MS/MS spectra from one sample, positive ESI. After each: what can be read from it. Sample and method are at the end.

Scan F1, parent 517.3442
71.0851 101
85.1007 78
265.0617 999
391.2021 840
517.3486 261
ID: Tentative composition C31H50O4P+. Class: Organic phosphoric acids and derivatives. RT = 12.0 min

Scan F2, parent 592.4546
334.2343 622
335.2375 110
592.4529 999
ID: C33H63NNaO6+; most likely C33H63NO6 as [M+Na]+. No structure assigned. Class: Carboxylic acids and derivatives. RT = 12.0 min.
Candidates for C33H63NO6 [M+Na]+, with the chance of each: CC(C)CCCCCCCCCCC(CC(=O)NCC(=O)O)OC(=O)CC(O)CCCCCCCCCC(C)C (in silico) (0.12); COC(=O)CNC(=O)CC(CCCCCCCCCC(C)C)OC(=O)CC(O)CCCCCCCCCC(C)C (in silico) (0.05); none of these (0.83)

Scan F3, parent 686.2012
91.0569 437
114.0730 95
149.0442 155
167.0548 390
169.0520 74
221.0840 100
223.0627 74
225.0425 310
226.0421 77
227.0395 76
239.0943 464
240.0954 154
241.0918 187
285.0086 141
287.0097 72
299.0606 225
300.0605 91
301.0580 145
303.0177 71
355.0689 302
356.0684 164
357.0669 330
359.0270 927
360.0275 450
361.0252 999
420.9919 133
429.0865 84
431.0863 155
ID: Fragments with one fitting formula: 149.0442 C5H9O5+. RT = 12.1 min

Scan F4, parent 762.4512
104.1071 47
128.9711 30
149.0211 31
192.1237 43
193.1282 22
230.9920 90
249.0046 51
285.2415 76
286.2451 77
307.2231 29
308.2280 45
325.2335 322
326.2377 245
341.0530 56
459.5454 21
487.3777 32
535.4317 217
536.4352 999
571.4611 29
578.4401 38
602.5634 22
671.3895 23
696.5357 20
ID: Tentative composition C37H70NaO12S+. What was isolated is the M+1 isotope of that ion. RT = 12.2 min

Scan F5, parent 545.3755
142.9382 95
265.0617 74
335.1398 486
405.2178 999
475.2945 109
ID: C33H54O4P+; most likely C33H53O4P as [M+H]+. No structure assigned. RT = 12.3 min.
Candidates for C33H53O4P [M+H]+, with the chance of each: CCC(C)(C)c1ccc(OP(=O)(OC)Oc2ccc(C(C)(C)CC)cc2C(C)(C)CC)c(C(C)(C)CC)c1 (in silico) (0.17); none of these (0.83)

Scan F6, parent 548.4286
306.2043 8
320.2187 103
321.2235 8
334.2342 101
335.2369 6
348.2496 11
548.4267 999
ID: C31H59NNaO5+; most likely C31H59NO5 as [M+Na]+. No structure assigned. Class: Carboxylic acids and derivatives. RT = 12.4 min.
Candidates for C31H59NO5 [M+Na]+, with the chance of each: 2-(8-tridecanoyloxyhexadecanoylamino)acetic acid, CCCCCCCCCCCCC(=O)OC(CCCCCCCC)CCCCCCC(=O)NCC(=O)O (0.08); 2-(8-tetradecanoyloxypentadecanoylamino)acetic acid, CCCCCCCCCCCCCC(=O)OC(CCCCCCC)CCCCCCC(=O)NCC(=O)O (0.04); CCCCCCCCCCCCCC(CC(=O)NCC(=O)O)OC(=O)CCCCCCCCCCCC (in silico) (0.04); none of these (0.84)

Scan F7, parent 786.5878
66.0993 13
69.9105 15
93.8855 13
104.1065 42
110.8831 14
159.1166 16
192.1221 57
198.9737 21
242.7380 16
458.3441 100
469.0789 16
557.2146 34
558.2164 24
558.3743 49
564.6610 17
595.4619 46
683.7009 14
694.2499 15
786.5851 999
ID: The ion is C47H80NO8+. This scan alone may not settle the call. RT = 12.4 min

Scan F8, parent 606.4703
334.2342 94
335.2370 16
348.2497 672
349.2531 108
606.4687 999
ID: Tentative composition C34H65NNaO6+. RT = 12.5 min

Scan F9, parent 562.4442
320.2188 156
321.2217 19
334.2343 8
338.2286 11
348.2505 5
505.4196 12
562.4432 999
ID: C32H61NNaO5+; most likely C32H61NO5 as [M+Na]+. No structure assigned. Class: Carboxylic acids and derivatives. RT = 12.5 min.
Candidates for C32H61NO5 [M+Na]+, with the chance of each: CC(C)CCCCCCCCCCCC(=O)OC(CCCCCCCCCC(C)C)CC(=O)NCC(=O)O (0.30); 2-(8-pentadecanoyloxypentadecanoylamino)acetic acid, CCCCCCCCCCCCCCC(=O)OC(CCCCCCC)CCCCCCC(=O)NCC(=O)O (0.08); CCCCCCCCCCCCC(CC(=O)NCC(=O)O)OC(=O)CCCCCCCCCCCC(C)C (in silico) (0.04); CC(C)CCCCCCCCCCC(=O)OC(CCCCCCCCCCC(C)C)CC(=O)NCC(=O)O (0.03); none of these (0.55)

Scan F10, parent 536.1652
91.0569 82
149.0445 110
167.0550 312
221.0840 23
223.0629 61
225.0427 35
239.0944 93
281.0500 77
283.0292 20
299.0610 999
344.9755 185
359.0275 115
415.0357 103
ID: Likely siloxane background ion. RT = 12.7 min

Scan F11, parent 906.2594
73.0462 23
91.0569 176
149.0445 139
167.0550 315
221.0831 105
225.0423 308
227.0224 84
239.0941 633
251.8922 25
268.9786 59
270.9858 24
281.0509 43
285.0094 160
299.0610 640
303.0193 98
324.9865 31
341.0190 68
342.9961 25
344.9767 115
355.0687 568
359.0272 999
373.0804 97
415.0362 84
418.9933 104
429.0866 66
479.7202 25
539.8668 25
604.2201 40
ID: Likely siloxane background ion. RT = 12.7 min

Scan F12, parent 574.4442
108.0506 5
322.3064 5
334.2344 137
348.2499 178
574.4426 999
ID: C33H61NNaO5+; most likely C33H61NO5 as [M+Na]+. No structure assigned. Class: Carboxylic acids and derivatives. This scan alone may not settle the call. RT = 12.7 min.
Candidates for C33H61NO5 [M+Na]+, with the chance of each: CC(C)CCCCCCCC=CCCC(=O)OC(CCCCCCCCCCC(C)C)CC(=O)NCC(=O)O (0.21); 2-[8-[(Z)-pentadec-9-enoyl]oxyhexadecanoylamino]acetic acid, CCCCCC=CCCCCCCCC(=O)OC(CCCCCCCC)CCCCCCC(=O)NCC(=O)O (0.12); none of these (0.67)

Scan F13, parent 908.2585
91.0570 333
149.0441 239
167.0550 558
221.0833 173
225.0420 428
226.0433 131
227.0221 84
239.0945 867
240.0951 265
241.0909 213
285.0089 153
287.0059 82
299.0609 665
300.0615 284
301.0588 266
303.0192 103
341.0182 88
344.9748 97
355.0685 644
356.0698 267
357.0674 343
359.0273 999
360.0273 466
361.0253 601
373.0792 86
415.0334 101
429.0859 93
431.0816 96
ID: Likely siloxane background ion. RT = 12.7 min

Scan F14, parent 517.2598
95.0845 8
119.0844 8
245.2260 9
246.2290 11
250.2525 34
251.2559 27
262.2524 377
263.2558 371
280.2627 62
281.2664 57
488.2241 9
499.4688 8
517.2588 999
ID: Tentative composition C33H33N4O2+. RT = 12.9 min

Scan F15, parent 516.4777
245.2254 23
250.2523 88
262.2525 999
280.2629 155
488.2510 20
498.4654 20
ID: Tentatively the lipid Cer 34:3;O2 (C34H63NO3, [M+H-H2O]+). RT = 12.9 min

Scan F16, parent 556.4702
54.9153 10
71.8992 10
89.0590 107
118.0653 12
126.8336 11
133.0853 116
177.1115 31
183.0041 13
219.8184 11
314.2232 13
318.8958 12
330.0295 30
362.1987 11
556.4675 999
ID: Fragments with one fitting formula: 133.0853 C6H13O3+, 89.0590 C4H9O2+. RT = 12.9 min

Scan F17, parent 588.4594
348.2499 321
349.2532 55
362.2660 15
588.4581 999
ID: C34H63NNaO5+; most likely C34H63NO5 as [M+Na]+. No structure assigned. Class: Carboxylic acids and derivatives. RT = 13.0 min.
Candidates for C34H63NO5 [M+Na]+, with the chance of each: CC(C)CCCCCCCC=CCCC(=O)OC(CCCCCCCCCCCC(C)C)CC(=O)NCC(=O)O (0.30); CCCCCC=CCCCCCCCC(=O)OC(CCCCCCCC)CCCCCCCC(=O)NCC(=O)O (0.14); 2-[9-[(Z)-tetradec-9-enoyl]oxyoctadecanoylamino]acetic acid, CCCCC=CCCCCCCCC(=O)OC(CCCCCCCCC)CCCCCCCC(=O)NCC(=O)O (0.03); none of these (0.53)

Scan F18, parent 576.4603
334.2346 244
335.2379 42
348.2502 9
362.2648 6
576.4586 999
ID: Likely NAGly 15:0/16:0, CCCCCCCCCCCCCCC(=O)OC(CCCCCCCC)CCCCCCC(=O)NCC(=O)O or a close isomer (C33H63NO5, [M+Na]+). Class: Carboxylic acids and derivatives. RT = 13.2 min.
Candidates for C33H63NO5 [M+Na]+, with the chance of each: Topostin B-553, CCCCCCCCCCCCCC(CC(=O)NCC(=O)O)OC(=O)CCCCCCCCCCCC(C)C (0.29); NAGly 15:0/16:0, CCCCCCCCCCCCCCC(=O)OC(CCCCCCCC)CCCCCCC(=O)NCC(=O)O (0.26); CC(C)CCCCCCCCCCCC(=O)OC(CCCCCCCCCCC(C)C)CC(=O)NCC(=O)O (0.08); CC(C)CCCCCCCCCCCC(CC(=O)NCC(=O)O)OC(=O)CCCCCCCCCCC(C)C (0.05); none of these (0.32)

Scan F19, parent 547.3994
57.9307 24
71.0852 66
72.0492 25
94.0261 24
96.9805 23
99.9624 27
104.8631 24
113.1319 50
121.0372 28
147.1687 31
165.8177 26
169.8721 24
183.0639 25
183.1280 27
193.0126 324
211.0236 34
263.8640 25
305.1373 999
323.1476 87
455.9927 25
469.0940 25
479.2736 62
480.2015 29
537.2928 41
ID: C33H55O6+; most likely C33H54O6 as [M+H]+. No structure assigned. Class: Benzene and substituted derivatives. RT = 13.3 min.
Candidates for C33H54O6 [M+H]+, with the chance of each: Tris(2-ethylhexyl)trimellitate, CCCCC(CC)COC(=O)c1ccc(C(=O)OCC(CC)CCCC)c(C(=O)OCC(CC)CCCC)c1 (0.30); trioctyl benzene-1,2,4-tricarboxylate, CCCCCCCCOC(=O)c1ccc(C(=O)OCCCCCCCC)c(C(=O)OCCCCCCCC)c1 (0.15); tris(6-methylheptyl) benzene-1,2,4-tricarboxylate, CC(C)CCCCCOC(=O)c1ccc(C(=O)OCCCCCC(C)C)c(C(=O)OCCCCCC(C)C)c1 (0.14); none of these (0.41)

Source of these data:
Source given for the study: environmental samples
Instrument: LTQ Orbitrap Elite
Material: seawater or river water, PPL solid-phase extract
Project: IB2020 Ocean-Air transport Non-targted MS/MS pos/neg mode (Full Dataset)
